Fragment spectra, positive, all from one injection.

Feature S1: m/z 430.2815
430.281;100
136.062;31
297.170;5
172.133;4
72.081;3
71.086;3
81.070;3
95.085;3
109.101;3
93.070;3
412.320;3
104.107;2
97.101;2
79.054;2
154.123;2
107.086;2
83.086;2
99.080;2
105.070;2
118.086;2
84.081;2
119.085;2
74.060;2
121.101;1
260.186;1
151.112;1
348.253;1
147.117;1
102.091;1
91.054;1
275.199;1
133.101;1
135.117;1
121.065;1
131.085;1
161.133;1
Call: Tentative composition C22H40NO7+. This scan alone may not settle the call. Eluted at 9.0 min.

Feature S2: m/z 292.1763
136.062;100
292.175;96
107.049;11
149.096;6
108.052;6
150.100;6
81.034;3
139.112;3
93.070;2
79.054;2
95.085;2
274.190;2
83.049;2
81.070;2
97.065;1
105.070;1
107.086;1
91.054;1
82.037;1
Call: Candidate ion formulas, none certain: C14H22N5O2+ (80% of fragment height). Low-mass fragments fit 136.062 C5H6N5+. Often a marker: 136.062 (protonated adenine); isomers are possible. Eluted at 8.9 min.

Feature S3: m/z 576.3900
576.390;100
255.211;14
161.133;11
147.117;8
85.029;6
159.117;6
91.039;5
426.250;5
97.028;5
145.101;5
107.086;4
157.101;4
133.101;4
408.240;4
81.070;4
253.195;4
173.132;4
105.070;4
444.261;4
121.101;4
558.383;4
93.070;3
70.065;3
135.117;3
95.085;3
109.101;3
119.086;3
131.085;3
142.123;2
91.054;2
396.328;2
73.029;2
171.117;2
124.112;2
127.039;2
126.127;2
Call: Likely formula C33H53NO7 ([M+H]+, ion C33H54NO7+). Class: Steroids and steroid derivatives. Estimated probability 0.90. Eluted at 9.2 min.
Fragment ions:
- 576.390 precursor
- 426.250 C22H36NO7+ (loss of C11H18)
- 255.211 C19H27+
- 253.195 C19H25+
- 173.132 C13H17+
- 171.117 C13H15+
- 161.133 C12H17+
- 159.117 C12H15+
- 157.101 C12H13+
- 147.117 C11H15+
- 145.101 C11H13+
- 142.123 C8H16NO+
- 135.117 C10H15+
- 133.101 C10H13+
- 131.085 C10H11+
- 127.039 C6H7O3+
- 126.127 C8H16N+
- 124.112 C8H14N+
- 121.101 C9H13+
- 119.086 C9H11+
- 109.101 C8H13+
- 107.086 C8H11+
- 105.070 C8H9+
- 97.028 C5H5O2+
- 95.085 C7H11+
- 93.070 C7H9+
- 91.054 C7H7+
- 91.039 C3H7O3+
- 85.029 C4H5O2+
- 81.070 C6H9+
- 73.029 C3H5O2+
- 70.065 C4H8N+

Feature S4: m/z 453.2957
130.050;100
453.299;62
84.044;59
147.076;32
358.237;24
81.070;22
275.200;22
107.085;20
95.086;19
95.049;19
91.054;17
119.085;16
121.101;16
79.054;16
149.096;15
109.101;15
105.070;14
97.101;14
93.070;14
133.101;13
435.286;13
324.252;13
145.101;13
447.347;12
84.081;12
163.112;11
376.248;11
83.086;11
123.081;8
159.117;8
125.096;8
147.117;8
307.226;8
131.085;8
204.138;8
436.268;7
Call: Losses from the precursor: H2O to 435.286, C5H7NO3 to 324.252. Low-mass fragments fit 163.112 C11H15O+, 159.117 C12H15+, 149.096 C10H13O+, 147.117 C11H15+, 147.076 C5H11N2O3+, 145.101 C11H13+, 133.101 C10H13+, 131.085 C10H11+, 130.050 C5H8NO3+, 125.096 C8H13O+, 123.081 C8H11O+, 121.101 C9H13+, 119.085 C9H11+, 109.101 C8H13+, 107.085 C8H11+, 105.070 C8H9+, 97.101 C7H13+, 95.086 C7H11+, 93.070 C7H9+, 91.054 C7H7+, 84.081 C5H10N+, 84.044 C4H6NO+, 83.086 C6H11+, 81.070 C6H9+, 79.054 C6H7+. Often a marker: 91.054 (benzyl or tropylium), 84.044 (glutamate or glutamine fragment); isomers are possible. Eluted at 10.0 min.

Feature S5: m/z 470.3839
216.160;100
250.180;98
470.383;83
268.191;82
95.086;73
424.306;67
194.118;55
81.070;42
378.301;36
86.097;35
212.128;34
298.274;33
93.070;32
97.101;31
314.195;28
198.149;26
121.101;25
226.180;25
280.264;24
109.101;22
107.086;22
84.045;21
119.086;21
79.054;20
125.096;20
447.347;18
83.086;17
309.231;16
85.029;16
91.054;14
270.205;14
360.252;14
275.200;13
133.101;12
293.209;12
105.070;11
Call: Tentative composition C27H52NO5+. This scan alone may not settle the call. Estimated probability 0.76. Eluted at 10.4 min.
Fragment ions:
- 470.383 precursor
- 314.195 C16H28NO5+ (loss of C11H24)
- 309.231 C18H31NO3+•
- 298.274 C18H36NO2+ (loss of C9H16O3)
- 280.264 C18H34NO+ (loss of C9H18O4)
- 270.205 C15H28NO3+
- 268.191 C15H26NO3+
- 250.180 C15H24NO2+
- 226.180 C13H24NO2+
- 216.160 C11H22NO3+
- 212.128 C11H18NO3+
- 198.149 C11H20NO2+
- 194.118 C11H16NO2+
- 133.101 C10H13+
- 125.096 C8H13O+
- 121.101 C9H13+
- 119.086 C9H11+
- 109.101 C8H13+
- 107.086 C8H11+
- 105.070 C8H9+
- 97.101 C7H13+
- 95.086 C7H11+
- 93.070 C7H9+
- 91.054 C7H7+
- 86.097 C5H12N+
- 85.029 C4H5O2+
- 84.045 C4H6NO+
- 83.086 C6H11+
- 81.070 C6H9+
- 79.054 C6H7+

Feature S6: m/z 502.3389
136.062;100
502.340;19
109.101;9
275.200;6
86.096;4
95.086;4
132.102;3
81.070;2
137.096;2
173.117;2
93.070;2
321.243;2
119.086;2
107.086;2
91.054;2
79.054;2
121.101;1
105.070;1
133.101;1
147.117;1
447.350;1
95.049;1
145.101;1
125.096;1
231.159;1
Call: Tentative composition C27H44N5O4+. Estimated probability 0.66. Eluted at 11.7 min.
Fragment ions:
- 502.340 precursor
- 275.200 C18H27O2+
- 136.062 C5H6N5+
- 109.101 C8H13+
- 86.096 C5H12N+

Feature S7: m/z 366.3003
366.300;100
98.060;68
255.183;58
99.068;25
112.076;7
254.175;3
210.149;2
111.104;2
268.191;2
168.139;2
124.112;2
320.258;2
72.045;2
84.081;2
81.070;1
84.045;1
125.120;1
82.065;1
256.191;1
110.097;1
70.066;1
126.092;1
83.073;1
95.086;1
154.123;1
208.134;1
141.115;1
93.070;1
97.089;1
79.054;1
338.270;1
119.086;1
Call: Tentative composition C22H40NO3+. Estimated probability 0.78. Eluted at 9.6 min.
Fragment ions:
- 366.300 precursor
- 112.076 C6H10NO+
- 98.060 C5H8NO+

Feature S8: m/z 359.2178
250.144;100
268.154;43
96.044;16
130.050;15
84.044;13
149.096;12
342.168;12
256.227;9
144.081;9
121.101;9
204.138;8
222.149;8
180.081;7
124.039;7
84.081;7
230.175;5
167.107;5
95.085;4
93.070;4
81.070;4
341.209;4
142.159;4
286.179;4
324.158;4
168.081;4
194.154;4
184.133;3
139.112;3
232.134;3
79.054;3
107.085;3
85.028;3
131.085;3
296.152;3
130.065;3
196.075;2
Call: Tentative composition C20H32NaO4+. Another ion of the same compound would help confirm this. Much of the strong signal is not assigned to this ion. Eluted at 8.9 min.

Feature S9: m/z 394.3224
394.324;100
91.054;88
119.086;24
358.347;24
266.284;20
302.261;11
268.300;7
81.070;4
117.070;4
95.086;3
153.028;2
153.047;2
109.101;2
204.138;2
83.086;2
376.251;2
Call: Tentative composition C25H45ClN+. Estimated probability 0.60. Eluted at 11.2 min.
Fragment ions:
- 394.324 precursor
- 358.347 C25H44N+ (loss of HCl)
- 302.261 C18H37ClN+ (loss of C7H8)
- 268.300 C18H38N+ (loss of C7H7Cl)
- 266.284 C18H36N+ (loss of C7H9Cl)
- 119.086 C9H11+
- 117.070 C9H9+
- 91.054 C7H7+
- 81.070 C6H9+

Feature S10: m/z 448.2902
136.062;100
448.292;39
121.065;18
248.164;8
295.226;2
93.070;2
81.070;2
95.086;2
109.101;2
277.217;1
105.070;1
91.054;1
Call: Tentative composition C22H42NO8+. Another ion of the same compound would help confirm this. Eluted at 9.0 min.

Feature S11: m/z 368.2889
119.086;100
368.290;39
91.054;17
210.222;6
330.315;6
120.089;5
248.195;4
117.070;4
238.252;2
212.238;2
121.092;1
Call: Tentative composition C23H41ClN+. The selected precursor is its M+2 isotope peak. Estimated probability 0.70. Eluted at 10.4 min.

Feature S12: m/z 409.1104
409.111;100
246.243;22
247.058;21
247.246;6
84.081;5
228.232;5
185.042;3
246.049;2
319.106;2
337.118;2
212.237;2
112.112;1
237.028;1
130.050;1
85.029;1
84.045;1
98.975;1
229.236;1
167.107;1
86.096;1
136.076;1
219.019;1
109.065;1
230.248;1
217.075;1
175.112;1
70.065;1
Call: Losses from the precursor: C6H10O5 to 247.058. Low-mass fragments fit 112.112 C7H14N+, 84.081 C5H10N+. Often a marker: 84.081 (lysine or pipecolate immonium); isomers are possible. Eluted at 8.3 min.

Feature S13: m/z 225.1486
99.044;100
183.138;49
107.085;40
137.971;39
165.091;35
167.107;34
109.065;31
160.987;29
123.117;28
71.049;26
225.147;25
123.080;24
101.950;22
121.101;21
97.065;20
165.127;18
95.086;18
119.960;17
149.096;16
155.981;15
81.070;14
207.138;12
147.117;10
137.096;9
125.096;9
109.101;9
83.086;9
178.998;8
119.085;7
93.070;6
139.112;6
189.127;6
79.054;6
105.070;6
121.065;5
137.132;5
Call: Likely formula C13H20O3 ([M+H]+, ion C13H21O3+). Estimated probability 0.82. Eluted at 9.2 min.
Fragment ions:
- 225.147 precursor
- 207.138 C13H19O2+ (loss of H2O)
- 189.127 C13H17O+ (loss of 2 H2O)
- 183.138 C11H19O2+ (loss of C2H2O)
- 167.107 C10H15O2+ (loss of C3H6O)
- 165.127 C11H17O+ (loss of C2H4O2)
- 165.091 C10H13O2+ (loss of C3H8O)
- 149.096 C10H13O+ (loss of C3H8O2)
- 147.117 C11H15+ (loss of C2H6O3)
- 139.112 C9H15O+ (loss of C4H6O2)
- 137.132 C10H17+ (loss of C3H4O3)
- 137.096 C9H13O+ (loss of C4H8O2)
- 125.096 C8H13O+ (loss of C5H8O2)
- 123.117 C9H15+ (loss of C4H6O3)
- 123.080 C8H11O+ (loss of C5H10O2)
- 121.101 C9H13+ (loss of C4H8O3)
- 121.065 C8H9O+ (loss of C5H12O2)
- 119.085 C9H11+ (loss of C4H10O3)
- 109.101 C8H13+ (loss of C5H8O3)
- 109.065 C7H9O+ (loss of C6H12O2)
- 107.085 C8H11+ (loss of C5H10O3)
- 105.070 C8H9+ (loss of C5H12O3)
- 99.044 C5H7O2+ (loss of C8H14O)
- 97.065 C6H9O+ (loss of C7H12O2)
- 95.086 C7H11+ (loss of C6H10O3)
- 93.070 C7H9+ (loss of C6H12O3)
- 83.086 C6H11+ (loss of C7H10O3)
- 81.070 C6H9+ (loss of C7H12O3)
- 79.054 C6H7+ (loss of C7H14O3)
- 71.049 C4H7O+ (loss of C9H14O2)

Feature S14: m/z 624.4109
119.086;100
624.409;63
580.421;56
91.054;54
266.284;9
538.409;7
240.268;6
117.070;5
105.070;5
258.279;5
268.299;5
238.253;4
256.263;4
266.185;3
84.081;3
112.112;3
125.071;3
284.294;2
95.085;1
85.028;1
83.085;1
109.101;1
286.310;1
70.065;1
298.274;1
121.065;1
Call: Candidate ion formulas, none certain: C34H58NO9+ (94% of fragment height). If C34H58NO9+: fragments: 580.421 C33H58NO7+, 538.409 C31H56NO6+, 268.299 C18H38N+, 266.284 C18H36N+, 258.279 C16H36NO+, 240.268 C16H34N+, 238.253 C16H32N+, 119.086 C9H11+, 117.070 C9H9+, 105.070 C8H9+, 91.054 C7H7+. Losses from the precursor: CO2 to 580.421. Eluted at 9.3 min.

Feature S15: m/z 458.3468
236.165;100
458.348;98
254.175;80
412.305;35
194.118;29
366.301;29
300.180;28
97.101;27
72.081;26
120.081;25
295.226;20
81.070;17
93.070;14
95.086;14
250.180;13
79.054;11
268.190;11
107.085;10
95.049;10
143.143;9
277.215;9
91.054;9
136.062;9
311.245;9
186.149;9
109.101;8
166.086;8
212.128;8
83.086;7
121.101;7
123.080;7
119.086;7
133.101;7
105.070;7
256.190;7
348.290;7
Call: Candidate ion formulas, none certain: C25H48NO6+ (97% of fragment height). If C25H48NO6+: fragments: 412.305 C23H42NO5+, 366.301 C22H40NO3+, 348.290 C22H38NO2+, 300.180 C15H26NO5+, 295.226 C18H31O3+, 268.190 C15H26NO3+, 256.190 C14H26NO3+, 254.175 C14H24NO3+, 250.180 C15H24NO2+, 236.165 C14H22NO2+, 212.128 C11H18NO3+, 194.118 C11H16NO2+, 186.149 C10H20NO2+, 166.086 C9H12NO2+, 143.143 C9H19O+, 133.101 C10H13+, 123.080 C8H11O+, 121.101 C9H13+, 120.081 C8H10N+, 119.086 C9H11+, 109.101 C8H13+, 107.085 C8H11+, 105.070 C8H9+, 97.101 C7H13+, 95.086 C7H11+, 95.049 C6H7O+, 93.070 C7H9+, 91.054 C7H7+, 83.086 C6H11+, 81.070 C6H9+, 79.054 C6H7+, 72.081 C4H10N+. Losses from the precursor: C2H6O to 412.305. Eluted at 10.5 min.

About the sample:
Source: Solanum lycopersicum
MS platform: Q Exactive
Study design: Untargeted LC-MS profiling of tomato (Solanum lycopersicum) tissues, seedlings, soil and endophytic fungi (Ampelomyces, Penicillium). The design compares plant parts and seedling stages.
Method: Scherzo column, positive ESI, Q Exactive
Material: Seedling
Extract: methanol-water (1:1)
Time: 24h
Project: Tomato Endophyte Positive Mode
